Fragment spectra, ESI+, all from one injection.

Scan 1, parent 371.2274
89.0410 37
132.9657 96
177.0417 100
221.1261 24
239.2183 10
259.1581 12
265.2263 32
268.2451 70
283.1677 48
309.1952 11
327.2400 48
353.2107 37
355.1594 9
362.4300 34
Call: Ion formula C16H35O9+; adduct and structure open. This scan alone may not settle the call. Some main peaks are unassigned, so the spectrum may be mixed. Elutes at 3.2 min.

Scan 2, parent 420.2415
108.9952 10 C2H5O3S+
121.0647 59 C8H9O+
153.0216 84 C4H9O4S+
165.0909 14 C10H13O2+
197.0478 30 C6H13O5S+
291.0897 100 C12H19O6S+
Call: Tentatively entsufon, CC(C)(C)CC(C)(C)c1ccc(OCCOCCOCCS(=O)(=O)O)cc1 or a related isomer (C20H34O6S, [M+NH4]+). Elutes at 4.2 min.
Candidates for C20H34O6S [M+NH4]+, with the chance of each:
- entsufon, CC(C)(C)CC(C)(C)c1ccc(OCCOCCOCCS(=O)(=O)O)cc1, p=0.49
- other, p=0.51

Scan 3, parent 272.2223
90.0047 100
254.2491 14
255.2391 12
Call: Tentative composition C15H30NO3+. Some main peaks are unassigned, so the spectrum may be mixed. Elutes at 5.2 min.

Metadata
Source: Homo sapiens
Mass spectrometer: LTQ Orbitrap Velos
Method: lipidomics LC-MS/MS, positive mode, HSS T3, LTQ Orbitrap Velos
Time: 12 h
Material: primary lung fibroblasts
Treatment: icMERS-CoV infection
Project: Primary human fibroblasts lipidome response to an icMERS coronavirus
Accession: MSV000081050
